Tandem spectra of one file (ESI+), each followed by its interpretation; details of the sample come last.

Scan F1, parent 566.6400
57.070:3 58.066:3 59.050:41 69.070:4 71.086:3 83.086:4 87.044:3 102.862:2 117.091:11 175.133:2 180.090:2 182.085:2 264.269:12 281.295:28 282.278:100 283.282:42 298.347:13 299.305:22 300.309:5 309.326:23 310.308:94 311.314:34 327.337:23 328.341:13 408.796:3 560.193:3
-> Low-mass fragments fit 117.091 C6H13O2+, 59.050 C3H7O+. Formula: undetermined. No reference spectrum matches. Observed at 409 s.

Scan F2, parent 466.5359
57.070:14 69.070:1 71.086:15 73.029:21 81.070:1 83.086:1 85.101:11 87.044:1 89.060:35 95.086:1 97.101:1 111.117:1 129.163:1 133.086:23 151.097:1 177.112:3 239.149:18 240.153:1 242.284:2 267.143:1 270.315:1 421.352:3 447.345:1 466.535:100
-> Low-mass fragments fit 133.086 C6H13O3+, 89.060 C4H9O2+, 85.101 C6H13+, 73.029 C3H5O2+, 71.086 C5H11+, 57.070 C4H9+. Formula: undetermined. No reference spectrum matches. Observed at 349 s.

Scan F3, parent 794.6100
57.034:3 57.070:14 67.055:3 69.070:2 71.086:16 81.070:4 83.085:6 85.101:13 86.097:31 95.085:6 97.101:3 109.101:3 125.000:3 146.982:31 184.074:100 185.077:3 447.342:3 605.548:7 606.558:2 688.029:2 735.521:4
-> Low-mass fragments fit 95.085 C7H11+, 86.097 C5H12N+, 85.101 C6H13+, 83.085 C6H11+, 71.086 C5H11+, 57.070 C4H9+. Formula: undetermined. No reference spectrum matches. Observed at 312 s.

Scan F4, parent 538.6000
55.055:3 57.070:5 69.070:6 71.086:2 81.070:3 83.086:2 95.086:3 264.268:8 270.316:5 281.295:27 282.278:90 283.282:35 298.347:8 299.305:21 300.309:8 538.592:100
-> Low-mass fragments fit 69.070 C5H9+, 57.070 C4H9+. Formula: undetermined. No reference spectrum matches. Observed at 403 s.

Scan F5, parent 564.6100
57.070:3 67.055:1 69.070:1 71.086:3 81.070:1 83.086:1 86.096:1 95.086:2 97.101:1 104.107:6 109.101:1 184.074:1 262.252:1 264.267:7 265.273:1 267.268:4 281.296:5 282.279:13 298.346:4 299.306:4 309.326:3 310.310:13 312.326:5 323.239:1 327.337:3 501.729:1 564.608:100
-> Low-mass fragments fit 109.101 C8H13+, 104.107 C5H14NO+, 95.086 C7H11+, 81.070 C6H9+, 71.086 C5H11+, 69.070 C5H9+, 57.070 C4H9+. Formula: undetermined. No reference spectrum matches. Observed at 336 s.

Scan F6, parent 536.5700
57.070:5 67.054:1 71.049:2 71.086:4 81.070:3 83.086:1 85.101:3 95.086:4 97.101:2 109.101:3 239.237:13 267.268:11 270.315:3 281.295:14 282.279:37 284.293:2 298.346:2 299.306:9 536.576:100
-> Low-mass fragments fit 109.101 C8H13+, 97.101 C7H13+, 95.086 C7H11+, 85.101 C6H13+, 81.070 C6H9+, 71.086 C5H11+, 71.049 C4H7O+, 57.070 C4H9+. Formula: undetermined. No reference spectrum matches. Observed at 350 s.

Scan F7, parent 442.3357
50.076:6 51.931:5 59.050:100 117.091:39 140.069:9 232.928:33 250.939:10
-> Low-mass fragments fit 117.091 C6H13O2+, 59.050 C3H7O+. Formula: undetermined. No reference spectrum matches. Observed at 234 s.

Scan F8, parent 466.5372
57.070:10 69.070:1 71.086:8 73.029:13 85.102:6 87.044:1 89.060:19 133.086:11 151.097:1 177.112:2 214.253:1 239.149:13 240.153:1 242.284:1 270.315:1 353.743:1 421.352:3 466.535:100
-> Low-mass fragments fit 133.086 C6H13O3+, 89.060 C4H9O2+, 87.044 C4H7O2+, 85.102 C6H13+, 73.029 C3H5O2+, 71.086 C5H11+, 57.070 C4H9+. Formula: undetermined. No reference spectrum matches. Observed at 376 s.

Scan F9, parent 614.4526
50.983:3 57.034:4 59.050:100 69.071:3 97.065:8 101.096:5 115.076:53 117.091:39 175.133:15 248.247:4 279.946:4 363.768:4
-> Low-mass fragments fit 117.091 C6H13O2+, 115.076 C6H11O2+, 97.065 C6H9O+, 59.050 C3H7O+. Candidate ion formulas, none certain: C36H60N3O5+ (82% of fragment height). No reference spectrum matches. Observed at 278 s.

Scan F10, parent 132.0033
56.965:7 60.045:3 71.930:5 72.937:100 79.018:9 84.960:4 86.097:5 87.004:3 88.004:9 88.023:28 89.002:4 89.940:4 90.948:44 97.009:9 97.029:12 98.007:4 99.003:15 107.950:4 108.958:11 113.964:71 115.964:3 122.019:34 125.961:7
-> Formula: undetermined. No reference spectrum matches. Observed at 45 s.

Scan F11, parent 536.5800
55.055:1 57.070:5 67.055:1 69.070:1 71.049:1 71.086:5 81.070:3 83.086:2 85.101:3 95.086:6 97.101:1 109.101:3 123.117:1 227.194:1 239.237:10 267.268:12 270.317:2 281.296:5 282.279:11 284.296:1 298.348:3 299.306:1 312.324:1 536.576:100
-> Low-mass fragments fit 123.117 C9H15+, 109.101 C8H13+, 97.101 C7H13+, 95.086 C7H11+, 85.101 C6H13+, 83.086 C6H11+, 81.070 C6H9+, 71.086 C5H11+, 71.049 C4H7O+, 69.070 C5H9+, 67.055 C5H7+, 57.070 C4H9+. Formula: undetermined. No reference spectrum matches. Observed at 329 s.

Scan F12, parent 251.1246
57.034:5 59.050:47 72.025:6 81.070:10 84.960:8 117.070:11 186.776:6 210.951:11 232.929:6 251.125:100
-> Low-mass fragments fit 81.070 C6H9+, 59.050 C3H7O+, 57.034 C3H5O+. Formula: undetermined. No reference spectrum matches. Observed at 203 s.

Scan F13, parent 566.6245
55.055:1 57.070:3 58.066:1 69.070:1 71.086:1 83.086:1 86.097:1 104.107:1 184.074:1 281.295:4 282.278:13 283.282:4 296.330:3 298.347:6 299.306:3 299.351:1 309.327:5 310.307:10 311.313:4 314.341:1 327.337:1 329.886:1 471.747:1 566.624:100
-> Low-mass fragments fit 104.107 C5H14NO+, 86.097 C5H12N+, 83.086 C6H11+, 71.086 C5H11+, 69.070 C5H9+, 58.066 C3H8N+, 57.070 C4H9+. Formula: undetermined. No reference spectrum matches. Observed at 332 s.

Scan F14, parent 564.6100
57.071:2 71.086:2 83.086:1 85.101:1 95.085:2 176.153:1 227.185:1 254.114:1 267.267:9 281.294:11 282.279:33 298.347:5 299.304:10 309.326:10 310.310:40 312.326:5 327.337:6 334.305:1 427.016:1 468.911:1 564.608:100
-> Low-mass fragments fit 57.071 C4H9+. Candidate ion formulas, none certain: C38H78NO+ (52% of fragment height). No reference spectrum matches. Observed at 390 s.

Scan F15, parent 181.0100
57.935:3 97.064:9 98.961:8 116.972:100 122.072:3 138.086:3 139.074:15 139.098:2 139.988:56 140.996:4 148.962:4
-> Likely inorganic or metal-containing ion. This scan alone may not settle the call. Observed at 355 s.

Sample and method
Mass spectrometer: Q Exactive
Run details: run type: blank; method: C18 positive ESI, Q Exactive
Title: Amerindians UrbanizationGradient
